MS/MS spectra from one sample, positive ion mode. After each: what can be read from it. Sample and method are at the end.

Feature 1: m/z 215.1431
84.9598 112
95.0491 139 C6H7O+
119.0855 86 C9H11+ loss of C6H8O
145.1010 184 C11H13+ loss of C4H6O
155.0851 70 C12H11+ loss of C3H8O
157.1005 100 C12H13+ loss of C3H6O
158.9280 56
159.0813 87 C11H11O+ loss of C4H8
173.0956 103 C12H13O+ loss of C3H6
176.9383 147
182.1084 120 C14H14+•
187.1479 121 C14H19+ loss of CO
197.1322 276 C15H17+ loss of H2O
215.1432 999 precursor
Interpretation: [M+H-H2O]+ of C15H20O2; best candidate, uncertain: C=C1C(=O)OC2CC3(C)CCCC(=C)C3CC12. A better scan would help confirm this. Elutes at 286 s.
Candidates for C15H20O2 [M+H-H2O]+, with the chance of each: C=C1C(=O)OC2CC3(C)CCCC(=C)C3CC12: 0.51; something else: 0.49

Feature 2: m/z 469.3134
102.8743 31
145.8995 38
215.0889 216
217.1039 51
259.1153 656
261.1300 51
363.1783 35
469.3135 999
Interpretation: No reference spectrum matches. Formula candidates: C24H46NaO7+ 0.45. Elutes at 339 s.

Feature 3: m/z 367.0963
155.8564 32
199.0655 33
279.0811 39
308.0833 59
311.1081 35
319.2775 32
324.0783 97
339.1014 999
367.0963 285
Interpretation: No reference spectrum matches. Formula candidates: C24H15O4+ 0.81. The first would be C24H14O4 as [M+H]+. Losses from the precursor: CO to 339.1014. Elutes at 362 s.

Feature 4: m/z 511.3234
55.9224 56
56.0003 50
64.0439 53
171.0621 77 C6H12NaO4+
184.9902 56
229.0681 210 C8H14NaO6+
273.0936 252 C10H18NaO7+
465.2012 64
511.3243 999 precursor
Interpretation: Ion formula probably C26H48NaO8+. Elutes at 376 s.

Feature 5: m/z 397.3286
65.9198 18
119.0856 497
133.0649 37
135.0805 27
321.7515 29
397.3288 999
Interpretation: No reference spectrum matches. Formula candidates: C22H46NaO4+ 0.12. By mass alone: 135.0805 C9H11O+, 119.0856 C9H11+. Elutes at 399 s.

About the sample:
Source given for the study: environmental samples
MS platform: Q Exactive
Method: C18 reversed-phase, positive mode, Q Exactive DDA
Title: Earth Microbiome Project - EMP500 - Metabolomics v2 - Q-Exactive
